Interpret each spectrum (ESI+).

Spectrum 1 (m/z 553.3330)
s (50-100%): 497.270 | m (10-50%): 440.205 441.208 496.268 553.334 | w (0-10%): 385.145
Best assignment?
Formula candidates: C28H50NaO9+ (score 0.19, explains 57%). Precursor loses C4H8 to 497.270. Eluted at 3592 s.

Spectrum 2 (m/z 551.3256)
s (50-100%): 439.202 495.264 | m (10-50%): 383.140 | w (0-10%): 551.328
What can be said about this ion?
C34H48O4P+; most likely C34H47O4P as [M+H]+. No structure assigned. Eluted at 3563 s.
Possible structures for C34H47O4P [M+H]+ (probability): bis(2,4-ditert-butylphenyl) phenyl phosphate, CC(C)(C)c1ccc(OP(=O)(Oc2ccccc2)Oc2ccc(C(C)(C)C)cc2C(C)(C)C)c(C(C)(C)C)c1 0.28 | CC(C)(C)c1ccc(OP(=O)(Oc2ccc(C(C)(C)C)cc2)Oc2ccc(C(C)(C)C)cc2C(C)(C)C)cc1 (in silico) 0.03 | other 0.69
Fragment ions: 551.328: C34H48O4P+ (precursor) | 495.264: C30H40O4P+ | 439.202: C26H32O4P+ | 383.140: C22H24O4P+

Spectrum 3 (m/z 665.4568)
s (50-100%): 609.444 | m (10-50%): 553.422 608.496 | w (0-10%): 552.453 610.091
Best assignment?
Best ion formula, uncertain: C42H64O4P+. What was isolated is the M+2 isotope of that ion. Eluted at 3559 s.

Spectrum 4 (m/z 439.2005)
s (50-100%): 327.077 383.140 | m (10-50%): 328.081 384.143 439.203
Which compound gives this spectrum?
C26H32O4P+; most likely C26H31O4P as [M+H]+. No structure assigned. Eluted at 3564 s.
Possible structures for C26H31O4P [M+H]+ (probability): bis(4-tert-butylphenyl) phenyl phosphate, CC(C)(C)c1ccc(OP(=O)(Oc2ccccc2)Oc2ccc(C(C)(C)C)cc2)cc1 0.30 | bis(2-tert-butylphenyl) phenyl phosphate, CC(C)(C)c1ccccc1OP(=O)(Oc1ccccc1)Oc1ccccc1C(C)(C)C 0.12 | (2,4-ditert-butylphenyl) diphenyl phosphate, CC(C)(C)c1ccc(OP(=O)(Oc2ccccc2)Oc2ccccc2)c(C(C)(C)C)c1 0.03 | other 0.55
Fragment ions: 439.203: C26H32O4P+ (precursor) | 383.140: C22H24O4P+ | 327.077: C18H16O4P+

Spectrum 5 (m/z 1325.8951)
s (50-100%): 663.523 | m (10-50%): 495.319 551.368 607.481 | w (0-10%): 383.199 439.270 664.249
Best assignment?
Best ion formula, uncertain: C84H127O8P2+. This ion alone may not settle the call. Some main peaks are unassigned, so the spectrum may be mixed. Eluted at 3564 s.

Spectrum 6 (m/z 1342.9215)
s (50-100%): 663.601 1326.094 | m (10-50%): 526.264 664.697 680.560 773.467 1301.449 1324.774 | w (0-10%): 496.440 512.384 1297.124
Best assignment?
Best ion formula, uncertain: C84H130NO8P2+. This ion alone may not settle the call. Some main peaks are unassigned, so the spectrum may be mixed. Eluted at 3558 s.

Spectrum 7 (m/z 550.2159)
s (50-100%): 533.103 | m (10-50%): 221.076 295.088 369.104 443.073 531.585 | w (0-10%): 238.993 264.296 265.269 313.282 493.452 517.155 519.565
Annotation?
Likely siloxane background ion. A better scan would help confirm this. Eluted at 3581 s.

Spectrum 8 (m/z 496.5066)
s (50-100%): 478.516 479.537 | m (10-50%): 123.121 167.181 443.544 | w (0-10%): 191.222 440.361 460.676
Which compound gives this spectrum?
Best ion formula, uncertain: C32H66NO2+. A better scan would help confirm this. Eluted at 3510 s.

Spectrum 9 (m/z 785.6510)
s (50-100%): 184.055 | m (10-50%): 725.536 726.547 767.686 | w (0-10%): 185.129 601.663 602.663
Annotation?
Best ion formula, uncertain: C45H90N2O6P+. Some main peaks are unassigned, so the spectrum may be mixed. Eluted at 3507 s.

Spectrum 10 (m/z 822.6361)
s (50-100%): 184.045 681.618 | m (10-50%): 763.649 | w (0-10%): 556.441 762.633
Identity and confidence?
Best ion formula, uncertain: C48H89NO7P+. A better scan would help confirm this. Eluted at 3610 s.

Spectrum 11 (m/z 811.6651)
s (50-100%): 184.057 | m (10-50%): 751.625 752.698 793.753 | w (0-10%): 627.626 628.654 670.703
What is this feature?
Best ion formula, uncertain: C47H92N2O6P+. A better scan would help confirm this. Some main peaks are unassigned, so the spectrum may be mixed. Eluted at 3602 s.

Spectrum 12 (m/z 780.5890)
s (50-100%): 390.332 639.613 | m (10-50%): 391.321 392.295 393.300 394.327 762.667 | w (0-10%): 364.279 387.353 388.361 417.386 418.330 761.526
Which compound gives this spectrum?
Best ion formula, uncertain: C45H83NO7P+. A better scan would help confirm this. Eluted at 3605 s.

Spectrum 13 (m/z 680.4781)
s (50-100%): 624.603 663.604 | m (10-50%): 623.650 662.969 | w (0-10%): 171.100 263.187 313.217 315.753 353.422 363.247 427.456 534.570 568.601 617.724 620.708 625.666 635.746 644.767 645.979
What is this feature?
Best ion formula, uncertain: C42H67NO4P+. This ion alone may not settle the call. Some main peaks are unassigned, so the spectrum may be mixed. Eluted at 3555 s.

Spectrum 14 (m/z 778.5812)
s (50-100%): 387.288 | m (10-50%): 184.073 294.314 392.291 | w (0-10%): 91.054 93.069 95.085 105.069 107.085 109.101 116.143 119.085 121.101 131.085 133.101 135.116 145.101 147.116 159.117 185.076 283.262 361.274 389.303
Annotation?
By mass alone: 133.101 C10H13+, 119.085 C9H11+, 116.143 C7H18N+, 95.085 C7H11+, 93.069 C7H9+, 91.054 C7H7+. Eluted at 3597 s.

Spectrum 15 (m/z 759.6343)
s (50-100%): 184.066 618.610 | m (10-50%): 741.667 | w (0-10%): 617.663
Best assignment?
Best ion formula, uncertain: C43H88N2O6P+. Eluted at 3501 s.

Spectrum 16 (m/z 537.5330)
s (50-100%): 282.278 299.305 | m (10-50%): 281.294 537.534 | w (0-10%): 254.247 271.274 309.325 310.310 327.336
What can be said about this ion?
[M+H]+ of C34H68N2O2; a weak lead is N-[2-(hexadecanoylamino)ethyl]hexadecanamide, CCCCCCCCCCCCCCCC(=O)NCCNC(=O)CCCCCCCCCCCCCCC or something close to it. Eluted at 3502 s.
Possible structures for C34H68N2O2 [M+H]+ (probability): N-[2-(hexadecanoylamino)ethyl]hexadecanamide, CCCCCCCCCCCCCCCC(=O)NCCNC(=O)CCCCCCCCCCCCCCC 0.57 | CCCCCCCCCCCCCCCCCC(=O)NCCNC(=O)CCCCCCCCCCCCC (in silico) 0.04 | other 0.39
Fragment ions: 537.534: C34H69N2O2+ (precursor) | 327.336: C20H43N2O+ | 310.310: C20H40NO+ | 299.305: C18H39N2O+ | 282.278: C18H36NO+ | 281.294: C18H37N2+ | 271.274: C16H35N2O+ | 254.247: C16H32NO+

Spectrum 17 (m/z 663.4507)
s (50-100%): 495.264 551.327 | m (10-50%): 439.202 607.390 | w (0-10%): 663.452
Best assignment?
Likely Tris(2,4-di-tert-butylphenyl)phosphate, CC(C)(C)c1ccc(OP(=O)(Oc2ccc(C(C)(C)C)cc2C(C)(C)C)Oc2ccc(C(C)(C)C)cc2C(C)(C)C)c(C(C)(C)C)c1 or a close isomer (C42H63O4P, [M+H]+). Eluted at 3554 s.
Possible structures for C42H63O4P [M+H]+ (probability): Tris(2,4-di-tert-butylphenyl)phosphate, CC(C)(C)c1ccc(OP(=O)(Oc2ccc(C(C)(C)C)cc2C(C)(C)C)Oc2ccc(C(C)(C)C)cc2C(C)(C)C)c(C(C)(C)C)c1 0.40 | tris(3,5-ditert-butylphenyl) phosphate, CC(C)(C)c1cc(OP(=O)(Oc2cc(C(C)(C)C)cc(C(C)(C)C)c2)Oc2cc(C(C)(C)C)cc(C(C)(C)C)c2)cc(C(C)(C)C)c1 0.04 | other 0.56
Fragment ions: 663.452: C42H64O4P+ (precursor) | 607.390: C38H56O4P+ | 551.327: C34H48O4P+ | 495.264: C30H40O4P+ | 439.202: C26H32O4P+

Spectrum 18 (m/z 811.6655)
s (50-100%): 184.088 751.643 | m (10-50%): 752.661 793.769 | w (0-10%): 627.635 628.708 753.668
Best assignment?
Tentatively the lipid SM 42:3;O2 (C47H91N2O6P, [M+H]+). Eluted at 3532 s.
Fragment ions: 751.643: C45H88N2O4P+

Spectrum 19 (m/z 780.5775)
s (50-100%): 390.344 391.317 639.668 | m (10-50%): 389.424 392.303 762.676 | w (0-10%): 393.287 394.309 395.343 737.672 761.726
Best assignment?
Best ion formula, uncertain: C45H81NO7P+. What was isolated is the M+2 isotope of that ion. Eluted at 3510 s.

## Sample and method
Source: Homo sapiens
MS platform: LTQ Orbitrap Velos
Preparation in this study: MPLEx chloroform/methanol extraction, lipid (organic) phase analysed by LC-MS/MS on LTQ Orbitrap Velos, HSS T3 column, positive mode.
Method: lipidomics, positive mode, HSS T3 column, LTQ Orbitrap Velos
Treatment: icMERS-CoV infection
Time: 24 h
Material: primary human microvascular endothelial cells
Extract: MPLEx chloroform phase (lipids)
Study: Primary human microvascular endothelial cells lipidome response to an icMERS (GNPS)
